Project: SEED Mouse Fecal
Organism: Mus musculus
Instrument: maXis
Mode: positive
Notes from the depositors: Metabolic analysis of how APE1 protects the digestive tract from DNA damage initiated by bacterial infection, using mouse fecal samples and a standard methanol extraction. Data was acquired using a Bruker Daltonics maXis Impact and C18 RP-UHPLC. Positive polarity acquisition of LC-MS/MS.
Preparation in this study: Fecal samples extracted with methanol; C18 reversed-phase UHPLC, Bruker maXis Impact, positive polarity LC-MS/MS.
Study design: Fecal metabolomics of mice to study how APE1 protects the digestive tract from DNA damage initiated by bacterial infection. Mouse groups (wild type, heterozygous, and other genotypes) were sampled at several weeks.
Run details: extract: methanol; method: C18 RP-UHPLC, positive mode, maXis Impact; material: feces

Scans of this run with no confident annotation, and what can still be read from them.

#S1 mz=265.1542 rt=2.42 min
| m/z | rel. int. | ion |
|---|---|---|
| 225.097 | 7 |  |
| 221.127 | 9 | C12H17N2O2+ |
| 181.131 | 8 |  |
| 167.090 | 7 |  |
| 156.075 | 8 |  |
| 136.077 | 9 |  |
| 130.087 | 8 | C6H12NO2+ |
| 130.051 | 14 | C5H8NO3+ |
| 129.104 | 14 |  |
| 123.082 | 10 | C8H11O+ |
| 120.080 | 100 | C8H10N+ |
| 119.049 | 8 | C8H7O+ |
| 110.071 | 14 |  |
| 103.053 | 11 | C8H7+ |
| 91.055 | 14 | C7H7+ |
| 86.097 | 7 | C5H12N+ |
| 84.081 | 7 | C5H10N+ |
| 84.046 | 10 |  |
-> Ion C14H21N2O3+, likely [M+H]+ of C14H20N2O3; structure open. (p = 0.82)

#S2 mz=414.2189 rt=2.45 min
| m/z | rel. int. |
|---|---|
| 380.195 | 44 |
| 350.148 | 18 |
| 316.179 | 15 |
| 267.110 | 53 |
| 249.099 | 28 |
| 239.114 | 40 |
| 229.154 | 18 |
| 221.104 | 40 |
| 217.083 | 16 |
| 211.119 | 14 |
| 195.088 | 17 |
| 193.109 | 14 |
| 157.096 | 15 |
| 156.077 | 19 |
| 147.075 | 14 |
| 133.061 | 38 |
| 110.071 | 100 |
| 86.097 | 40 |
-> By mass alone: 86.097 C5H12N+. Commonly read as 86.097 (leucine or isoleucine immonium), though other structures fit.

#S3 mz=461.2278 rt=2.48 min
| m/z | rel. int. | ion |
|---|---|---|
| 247.128 | 15 | C10H19N2O5+ |
| 246.144 | 24 | C10H20N3O4+ |
| 243.136 | 14 |  |
| 215.140 | 37 | C10H19N2O3+ |
| 212.104 | 15 | C9H14N3O3+ |
| 201.122 | 23 | C9H17N2O3+ |
| 197.130 | 45 | C10H17N2O2+ |
| 188.148 | 16 |  |
| 187.145 | 100 | C9H19N2O2+ |
| 183.114 | 17 | C9H15N2O2+ |
| 173.129 | 30 | C8H17N2O2+ |
| 173.093 | 25 | C7H13N2O3+ |
| 147.077 | 83 | C5H11N2O3+ |
| 141.068 | 17 |  |
| 130.050 | 34 | C5H8NO3+ |
| 102.055 | 16 | C4H8NO2+ |
| 86.096 | 29 | C5H12N+ |
| 72.081 | 15 | C4H10N+ |
-> Ion C19H33N4O9+, likely [M+H]+ of C19H32N4O9; structure open. This scan alone may not settle the call. (p = 0.88)

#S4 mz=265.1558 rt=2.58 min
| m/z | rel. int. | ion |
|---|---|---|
| 166.087 | 25 | C9H12NO2+ |
| 149.060 | 4 |  |
| 131.048 | 3 |  |
| 121.085 | 7 |  |
| 120.081 | 100 | C8H10N+ |
| 110.071 | 8 |  |
| 103.054 | 4 | C8H7+ |
| 72.082 | 45 | C4H10N+ |
| 70.066 | 3 |  |
-> Ion C14H21N2O3+, likely [M+H]+ of C14H20N2O3; structure open. (p = 0.98).
Ranked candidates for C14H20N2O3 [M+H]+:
Valylphenylalanine, CC(C)C(N)C(=O)NC(Cc1ccccc1)C(=O)O 10%
not listed 90%

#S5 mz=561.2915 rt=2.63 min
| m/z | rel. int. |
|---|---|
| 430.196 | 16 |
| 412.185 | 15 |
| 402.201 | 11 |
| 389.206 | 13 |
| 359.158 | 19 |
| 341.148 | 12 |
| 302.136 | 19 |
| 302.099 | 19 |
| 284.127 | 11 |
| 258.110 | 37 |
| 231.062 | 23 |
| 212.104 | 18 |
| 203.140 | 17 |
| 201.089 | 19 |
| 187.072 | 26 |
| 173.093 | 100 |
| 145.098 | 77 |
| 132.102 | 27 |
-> Not annotated.

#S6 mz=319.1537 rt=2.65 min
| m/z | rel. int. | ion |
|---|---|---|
| 319.151 | 11 | C14H19N6O3+ (precursor) |
| 302.126 | 28 | C14H16N5O3+ |
| 284.116 | 33 | C14H14N5O2+ |
| 280.204 | 6 |  |
| 278.224 | 9 |  |
| 278.133 | 15 |  |
| 277.131 | 100 | C13H17N4O3+ |
| 260.124 | 7 |  |
| 259.121 | 33 | C13H15N4O2+ |
| 235.182 | 7 |  |
| 233.140 | 11 | C12H17N4O+ |
| 232.081 | 5 |  |
| 231.078 | 33 | C12H11N2O3+ |
| 151.123 | 20 | C9H15N2+ |
| 151.062 | 6 | C6H7N4O+ |
| 150.055 | 8 | C8H8NO2+ |
| 132.045 | 9 | C8H6NO+ |
| 120.081 | 9 | C8H10N+ |
-> Ion formula probably C14H19N6O3+. This scan alone may not settle the call. (p = 0.70)

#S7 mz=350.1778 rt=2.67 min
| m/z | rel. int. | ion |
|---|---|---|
| 185.077 | 10 |  |
| 173.129 | 100 | C8H17N2O2+ |
| 169.137 | 9 |  |
| 165.056 | 24 | C9H9O3+ |
| 147.114 | 16 | C6H15N2O2+ |
| 143.119 | 62 | C7H15N2O+ |
| 141.107 | 10 |  |
| 136.076 | 49 | C8H10NO+ |
| 130.087 | 25 | C6H12NO2+ |
| 130.065 | 11 | C9H8N+ |
| 129.103 | 19 | C6H13N2O+ |
| 123.044 | 9 | C7H7O2+ |
| 120.081 | 26 | C8H10N+ |
| 110.072 | 62 | C5H8N3+ |
| 86.098 | 65 | C5H12N+ |
| 84.079 | 13 |  |
| 72.082 | 10 | C4H10N+ |
| 70.065 | 11 | C4H8N+ |
-> Ion C14H28N3O5S+, likely [M+H]+ of C14H27N3O5S; structure open. (p = 0.94).
Ranked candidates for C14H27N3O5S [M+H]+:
Ser-Leu-Met, CSCCC(NC(=O)C(CC(C)C)NC(=O)C(N)CO)C(=O)O 6%
Ser-Ile-Met, CCC(C)C(NC(=O)C(N)CO)C(=O)NC(CCSC)C(=O)O 5%
not listed 89%

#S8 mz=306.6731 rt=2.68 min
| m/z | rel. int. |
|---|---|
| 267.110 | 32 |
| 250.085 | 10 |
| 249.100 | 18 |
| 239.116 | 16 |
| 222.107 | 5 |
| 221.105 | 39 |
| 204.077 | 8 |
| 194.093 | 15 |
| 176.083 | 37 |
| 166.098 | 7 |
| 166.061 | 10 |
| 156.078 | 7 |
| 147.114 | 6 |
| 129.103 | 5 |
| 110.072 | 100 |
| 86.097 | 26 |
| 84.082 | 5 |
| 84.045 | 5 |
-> By mass alone: 86.097 C5H12N+, 84.045 C4H6NO+. Commonly read as 86.097 (leucine or isoleucine immonium), though other structures fit.

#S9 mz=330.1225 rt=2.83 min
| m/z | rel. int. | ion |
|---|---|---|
| 330.122 | 46 | C15H16N5O4+ (precursor) |
| 244.112 | 27 |  |
| 216.115 | 12 |  |
| 156.078 | 9 | C6H10N3O2+ |
| 147.113 | 11 |  |
| 146.060 | 13 | C9H8NO+ |
| 137.048 | 21 |  |
| 133.051 | 9 |  |
| 132.045 | 100 | C8H6NO+ |
| 130.085 | 14 |  |
| 129.104 | 11 |  |
| 120.083 | 21 |  |
| 116.072 | 10 |  |
| 110.073 | 14 |  |
| 105.058 | 15 |  |
| 86.097 | 22 |  |
| 84.045 | 9 | C4H6NO+ |
| 70.066 | 11 | C4H8N+ |
-> Ion formula probably C15H16N5O4+. This scan alone may not settle the call. (p = 0.71)

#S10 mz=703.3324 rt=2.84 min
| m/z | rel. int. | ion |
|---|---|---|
| 703.332 | 43 | C28H47N8O13+ (precursor) |
| 515.213 | 57 |  |
| 445.179 | 21 |  |
| 444.177 | 90 |  |
| 426.165 | 27 |  |
| 416.181 | 34 |  |
| 399.155 | 35 | C10H23N8O9+ |
| 374.142 | 21 |  |
| 373.139 | 100 |  |
| 355.128 | 31 |  |
| 329.148 | 21 |  |
| 327.133 | 19 |  |
| 302.101 | 81 |  |
| 258.111 | 58 |  |
| 231.063 | 21 |  |
| 187.073 | 26 |  |
| 169.098 | 20 | C8H13N2O2+ |
| 143.083 | 44 | C6H11N2O2+ |
-> Ion C28H47N8O13+, likely [M+H]+ of C28H46N8O13; structure open. (p = 0.87)

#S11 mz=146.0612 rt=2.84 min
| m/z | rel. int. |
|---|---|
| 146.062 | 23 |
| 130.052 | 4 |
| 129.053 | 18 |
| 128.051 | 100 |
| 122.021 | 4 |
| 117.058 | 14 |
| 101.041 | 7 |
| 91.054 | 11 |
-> Ion formula C9H8NO+; adduct and structure open. This scan alone may not settle the call.

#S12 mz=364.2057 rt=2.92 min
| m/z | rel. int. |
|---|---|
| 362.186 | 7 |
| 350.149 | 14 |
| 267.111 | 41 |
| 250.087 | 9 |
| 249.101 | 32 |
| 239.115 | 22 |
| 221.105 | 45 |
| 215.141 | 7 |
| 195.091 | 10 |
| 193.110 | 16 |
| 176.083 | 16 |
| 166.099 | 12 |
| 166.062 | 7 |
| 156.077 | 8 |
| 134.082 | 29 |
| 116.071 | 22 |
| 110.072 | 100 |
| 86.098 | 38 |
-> By mass alone: 134.082 C5H12NO3+, 116.071 C5H10NO2+, 86.098 C5H12N+. Commonly read as 86.098 (leucine or isoleucine immonium), though other structures fit.

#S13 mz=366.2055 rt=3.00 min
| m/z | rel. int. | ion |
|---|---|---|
| 235.111 | 6 | C17H15O+ |
| 207.115 | 17 | C11H15N2O2+ |
| 174.132 | 5 |  |
| 173.129 | 56 | C8H17N2O2+ |
| 166.086 | 4 |  |
| 158.082 | 7 | C7H12NO3+ |
| 149.075 | 10 |  |
| 137.080 | 9 |  |
| 136.077 | 100 | C8H10NO+ |
| 130.087 | 4 | C6H12NO2+ |
| 129.103 | 7 | C6H13N2O+ |
| 128.108 | 11 | C7H14NO+ |
| 120.082 | 10 | C8H10N+ |
| 119.050 | 5 | C8H7O+ |
| 110.072 | 5 | C5H8N3+ |
| 101.072 | 8 | C4H9N2O+ |
| 86.097 | 9 | C5H12N+ |
| 72.081 | 5 | C4H10N+ |
-> Ion C18H28N3O5+, likely [M+H]+ of C18H27N3O5; structure open. (p = 0.98).
Ranked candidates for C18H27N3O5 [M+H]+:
Ala-Tyr-Leu, CC(C)CC(NC(=O)C(Cc1ccc(O)cc1)NC(=O)C(C)N)C(=O)O 5%
Ala-Tyr-Ile, CCC(C)C(NC(=O)C(Cc1ccc(O)cc1)NC(=O)C(C)N)C(=O)O 4%
Tyr-Ala-Leu, CC(C)CC(NC(=O)C(C)NC(=O)C(N)Cc1ccc(O)cc1)C(=O)O 4%
not listed 87%

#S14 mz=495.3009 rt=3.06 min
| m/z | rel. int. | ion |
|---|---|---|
| 495.301 | 100 | C28H39N4O4+ (precursor) |
| 479.276 | 4 |  |
| 478.275 | 13 |  |
| 467.278 | 10 |  |
| 466.274 | 31 | C27H36N3O4+ |
| 453.261 | 3 |  |
| 452.258 | 10 | C26H34N3O4+ |
| 422.220 | 4 |  |
| 421.216 | 11 |  |
| 350.178 | 5 |  |
| 271.099 | 5 | C17H11N4+ |
| 253.089 | 4 |  |
| 225.093 | 7 | C15H13O2+ |
| 213.093 | 3 | C14H13O2+ |
| 155.119 | 11 | C8H15N2O+ |
| 129.140 | 5 | C7H17N2+ |
| 112.113 | 7 | C7H14N+ |
| 100.076 | 4 | C5H10NO+ |
-> Ion C28H39N4O4+, likely [M+H]+ of C28H38N4O4; structure open. This scan alone may not settle the call. (p = 0.84).
Ranked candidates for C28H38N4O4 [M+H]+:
O=C1CC2NCCCNCCCCN(CCCN1)C(=O)CCc1ccc(O)c(c1)Oc1ccc2cc1 (in silico) 11%
O=C1CC2NCCCNCCCCN(CCCN1)C(=O)C(Cc1ccc(O)cc1)c1cc2ccc1O (in silico) 3%
not listed 86%

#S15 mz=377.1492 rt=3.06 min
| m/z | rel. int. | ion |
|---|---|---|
| 377.150 | 36 | C17H21N4O6+ (precursor) |
| 247.130 | 8 |  |
| 244.093 | 11 |  |
| 243.090 | 100 |  |
| 216.078 | 10 | C11H10N3O2+ |
| 215.137 | 9 |  |
| 201.072 | 8 |  |
| 200.085 | 9 |  |
| 198.068 | 10 |  |
| 197.132 | 10 | C15H17+ |
| 174.059 | 9 |  |
| 172.089 | 25 |  |
| 136.077 | 14 | C8H10NO+ |
| 132.103 | 9 | C6H14NO2+ |
| 120.082 | 9 | C8H10N+ |
| 110.072 | 13 | C5H8N3+ |
| 104.054 | 11 |  |
| 86.098 | 16 | C5H12N+ |
-> Tentatively Riboflavin, Cc1cc2nc3c(=O)[nH]c(=O)nc-3n(CC(O)C(O)C(O)CO)c2cc1C (C17H20N4O6, [M+H]+). (p = 0.58).
Ranked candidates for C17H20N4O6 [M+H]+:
Riboflavin, Cc1cc2nc3c(=O)[nH]c(=O)nc-3n(CC(O)C(O)C(O)CO)c2cc1C 58%
Cc1ccc2c(nc3c(=O)[nH]c(=O)nc-3n2CC(O)C(O)C(O)CO)c1C 5%
not listed 37%

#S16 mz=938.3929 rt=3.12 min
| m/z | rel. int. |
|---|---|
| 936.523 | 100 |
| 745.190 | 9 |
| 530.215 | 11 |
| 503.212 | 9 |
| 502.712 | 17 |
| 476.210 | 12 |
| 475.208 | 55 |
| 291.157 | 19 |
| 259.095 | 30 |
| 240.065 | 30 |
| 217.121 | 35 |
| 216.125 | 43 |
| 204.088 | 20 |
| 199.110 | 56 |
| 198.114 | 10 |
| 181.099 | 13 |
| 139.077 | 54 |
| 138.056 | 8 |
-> By mass alone: 138.056 C7H8NO2+.

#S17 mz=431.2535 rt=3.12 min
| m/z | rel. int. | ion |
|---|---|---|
| 229.156 | 47 | C11H21N2O3+ |
| 227.104 | 39 | C10H15N2O4+ |
| 215.141 | 66 | C10H19N2O3+ |
| 199.109 | 48 | C9H15N2O3+ |
| 197.130 | 49 | C10H17N2O2+ |
| 189.088 | 36 | C7H13N2O4+ |
| 187.146 | 100 | C9H19N2O2+ |
| 185.166 | 79 | C10H21N2O+ |
| 173.129 | 40 | C8H17N2O2+ |
| 159.092 | 67 | C10H11N2+ |
| 147.114 | 59 | C6H15N2O2+ |
| 143.119 | 39 | C7H15N2O+ |
| 130.087 | 37 | C6H12NO2+ |
| 129.103 | 58 | C6H13N2O+ |
| 120.081 | 70 | C8H10N+ |
| 86.097 | 94 | C5H12N+ |
| 84.082 | 35 | C5H10N+ |
| 70.066 | 43 | C4H8N+ |
-> Ion C19H35N4O7+, likely [M+H]+ of C19H34N4O7; structure open. This scan alone may not settle the call. (p = 0.79)

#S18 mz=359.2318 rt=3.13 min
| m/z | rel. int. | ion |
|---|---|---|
| 325.180 | 5 |  |
| 229.157 | 9 |  |
| 201.144 | 9 |  |
| 200.141 | 100 | C9H18N3O2+ |
| 183.114 | 43 | C9H15N2O2+ |
| 171.115 | 6 |  |
| 166.087 | 11 | C9H12NO2+ |
| 156.121 | 9 |  |
| 155.119 | 80 | C8H15N2O+ |
| 141.103 | 56 | C7H13N2O+ |
| 138.092 | 10 | C8H12NO+ |
| 132.103 | 12 | C6H14NO2+ |
| 120.083 | 7 |  |
| 110.071 | 6 | C5H8N3+ |
| 98.024 | 6 | C4H4NO2+ |
| 96.082 | 6 | C6H10N+ |
| 87.057 | 6 | C3H7N2O+ |
| 86.097 | 57 | C5H12N+ |
-> Ion C16H31N4O5+, likely [M+H]+ of C16H30N4O5; structure open. (p = 0.99).
Ranked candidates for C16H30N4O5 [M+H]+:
Asn-Leu-Leu, CC(C)CC(NC(=O)C(CC(C)C)NC(=O)C(N)CC(N)=O)C(=O)O 30%
not listed 70%

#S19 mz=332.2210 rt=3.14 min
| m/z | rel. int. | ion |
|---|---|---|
| 201.124 | 3 |  |
| 174.133 | 6 |  |
| 173.130 | 100 | C8H17N2O2+ |
| 128.108 | 15 | C7H14NO+ |
| 87.056 | 3 |  |
| 86.098 | 32 | C5H12N+ |
-> Tentatively Ser-Ile-Leu, CCC(C)C(NC(=O)C(N)CO)C(=O)NC(CC(C)C)C(=O)O or a related isomer (C15H29N3O5, [M+H]+). Likely class: Carboxylic acids and derivatives. (p = 0.51).
Ranked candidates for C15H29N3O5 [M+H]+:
Ser-Ile-Ile, CCC(C)C(NC(=O)C(NC(=O)C(N)CO)C(C)CC)C(=O)O 16%
Ser-Ile-Leu, CCC(C)C(NC(=O)C(N)CO)C(=O)NC(CC(C)C)C(=O)O 10%
Ser-Leu-Leu, CC(C)CC(NC(=O)C(CC(C)C)NC(=O)C(N)CO)C(=O)O 4%
Ser-Leu-Ile, CCC(C)C(NC(=O)C(CC(C)C)NC(=O)C(N)CO)C(=O)O 4%
not listed 66%

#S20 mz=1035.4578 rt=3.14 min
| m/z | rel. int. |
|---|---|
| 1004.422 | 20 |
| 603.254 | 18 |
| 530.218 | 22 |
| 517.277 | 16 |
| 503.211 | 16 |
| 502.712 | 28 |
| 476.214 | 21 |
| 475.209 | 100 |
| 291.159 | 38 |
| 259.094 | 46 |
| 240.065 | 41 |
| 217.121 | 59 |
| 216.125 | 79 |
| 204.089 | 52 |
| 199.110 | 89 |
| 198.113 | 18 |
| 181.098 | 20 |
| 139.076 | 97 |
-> Neutral losses: CH5N to 1004.422.

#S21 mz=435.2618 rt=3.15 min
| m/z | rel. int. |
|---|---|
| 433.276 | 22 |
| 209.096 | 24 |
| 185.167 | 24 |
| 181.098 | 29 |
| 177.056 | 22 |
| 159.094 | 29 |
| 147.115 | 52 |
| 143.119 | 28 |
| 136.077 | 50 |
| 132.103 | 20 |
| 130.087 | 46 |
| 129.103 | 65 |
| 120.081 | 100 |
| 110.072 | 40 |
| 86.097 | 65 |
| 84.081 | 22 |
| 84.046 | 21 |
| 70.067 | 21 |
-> Ranked ion formulas (unconfirmed): C20H40N2O6P+ (78% of fragment height). By mass alone: 143.119 C7H15N2O+, 132.103 C6H14NO2+, 120.081 C8H10N+, 86.097 C5H12N+, 84.081 C5H10N+. Commonly read as 120.081 (phenylalanine immonium), 86.097 (leucine or isoleucine immonium), 84.081 (lysine or pipecolate immonium), though other structures fit.

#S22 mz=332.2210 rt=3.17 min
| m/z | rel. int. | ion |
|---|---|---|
| 279.103 | 4 |  |
| 201.125 | 3 |  |
| 187.077 | 4 |  |
| 179.071 | 7 | C10H11O3+ |
| 174.133 | 6 |  |
| 173.130 | 100 | C8H17N2O2+ |
| 161.061 | 9 | C10H9O2+ |
| 149.061 | 13 | C9H9O2+ |
| 145.066 | 9 | C10H9O+ |
| 128.108 | 13 | C7H14NO+ |
| 123.045 | 9 | C7H7O2+ |
| 120.083 | 3 |  |
| 86.097 | 35 | C5H12N+ |
-> Tentatively Ser-Ile-Leu, CCC(C)C(NC(=O)C(N)CO)C(=O)NC(CC(C)C)C(=O)O or a related isomer (C15H29N3O5, [M+H]+). (p = 0.51).
Ranked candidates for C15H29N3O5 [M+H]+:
Ser-Ile-Ile, CCC(C)C(NC(=O)C(NC(=O)C(N)CO)C(C)CC)C(=O)O 16%
Ser-Ile-Leu, CCC(C)C(NC(=O)C(N)CO)C(=O)NC(CC(C)C)C(=O)O 10%
Ser-Leu-Leu, CC(C)CC(NC(=O)C(CC(C)C)NC(=O)C(N)CO)C(=O)O 4%
Ser-Leu-Ile, CCC(C)C(NC(=O)C(CC(C)C)NC(=O)C(N)CO)C(=O)O 4%
not listed 66%

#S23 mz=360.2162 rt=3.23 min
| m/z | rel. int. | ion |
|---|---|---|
| 263.142 | 28 |  |
| 247.130 | 11 | C10H19N2O5+ |
| 217.138 | 13 |  |
| 203.122 | 9 |  |
| 201.125 | 56 |  |
| 200.141 | 68 | C9H18N3O2+ |
| 183.114 | 46 | C9H15N2O2+ |
| 172.117 | 15 |  |
| 166.087 | 25 | C9H12NO2+ |
| 156.103 | 17 | C8H14NO2+ |
| 155.119 | 75 | C8H15N2O+ |
| 141.103 | 53 | C7H13N2O+ |
| 138.093 | 22 | C8H12NO+ |
| 132.103 | 23 | C6H14NO2+ |
| 120.082 | 14 | C8H10N+ |
| 104.054 | 13 |  |
| 86.097 | 100 | C5H12N+ |
| 70.066 | 9 | C4H8N+ |
-> Ion C16H30N3O6+, likely [M+H]+ of C16H29N3O6; structure open. Likely class: Polypeptides. (p = 0.97).
Ranked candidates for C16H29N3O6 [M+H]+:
Asp-Leu-Leu, CC(C)CC(NC(=O)C(CC(C)C)NC(=O)C(N)CC(=O)O)C(=O)O 6%
Asp-Ile-Leu, CCC(C)C(NC(=O)C(N)CC(=O)O)C(=O)NC(CC(C)C)C(=O)O 4%
Asp-Ile-Ile, CCC(C)C(NC(=O)C(NC(=O)C(N)CC(=O)O)C(C)CC)C(=O)O 4%
Asp-Leu-Ile, CCC(C)C(NC(=O)C(CC(C)C)NC(=O)C(N)CC(=O)O)C(=O)O 3%
not listed 83%

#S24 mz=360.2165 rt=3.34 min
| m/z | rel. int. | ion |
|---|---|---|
| 201.125 | 100 | C9H17N2O3+ |
| 170.062 | 83 |  |
| 167.092 | 21 | C6H15O5+ |
| 159.094 | 28 |  |
| 158.100 | 20 |  |
| 156.103 | 26 | C8H14NO2+ |
| 156.078 | 19 |  |
| 155.118 | 18 | C8H15N2O+ |
| 147.118 | 18 | C11H15+ |
| 141.105 | 23 |  |
| 136.078 | 30 |  |
| 130.086 | 35 | C6H12NO2+ |
| 129.103 | 40 | C6H13N2O+ |
| 120.081 | 70 | C8H10N+ |
| 110.072 | 82 | C5H8N3+ |
| 86.097 | 68 | C5H12N+ |
| 84.081 | 22 | C5H10N+ |
| 70.067 | 21 |  |
-> Ion C16H30N3O6+, likely [M+H]+ of C16H29N3O6; structure open. This scan alone may not settle the call. (p = 0.77).
Ranked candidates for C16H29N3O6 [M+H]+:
Asp-Ile-Ile, CCC(C)C(NC(=O)C(NC(=O)C(N)CC(=O)O)C(C)CC)C(=O)O 8%
Asp-Leu-Ile, CCC(C)C(NC(=O)C(CC(C)C)NC(=O)C(N)CC(=O)O)C(=O)O 5%
Asp-Leu-Leu, CC(C)CC(NC(=O)C(CC(C)C)NC(=O)C(N)CC(=O)O)C(=O)O 5%
Asp-Ile-Leu, CCC(C)C(NC(=O)C(N)CC(=O)O)C(=O)NC(CC(C)C)C(=O)O 5%
not listed 77%

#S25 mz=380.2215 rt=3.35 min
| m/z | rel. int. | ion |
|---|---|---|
| 215.141 | 3 |  |
| 188.148 | 11 |  |
| 187.146 | 100 | C9H19N2O2+ |
| 169.135 | 5 | C9H17N2O+ |
| 166.086 | 6 | C9H12NO2+ |
| 143.119 | 7 | C7H15N2O+ |
| 142.124 | 19 | C8H16NO+ |
| 136.078 | 3 |  |
| 126.092 | 3 |  |
| 124.112 | 4 | C8H14N+ |
| 120.081 | 17 | C8H10N+ |
| 110.072 | 8 |  |
| 101.072 | 13 | C4H9N2O+ |
| 86.097 | 26 | C5H12N+ |
-> Ion C19H30N3O5+, likely [M+H]+ of C19H29N3O5; structure open. (p = 0.91).
Ranked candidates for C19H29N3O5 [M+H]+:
Thr-Leu-Phe, CC(C)CC(NC(=O)C(N)C(C)O)C(=O)NC(Cc1ccccc1)C(=O)O 12%
Thr-Ile-Phe, CCC(C)C(NC(=O)C(N)C(C)O)C(=O)NC(Cc1ccccc1)C(=O)O 11%
not listed 77%
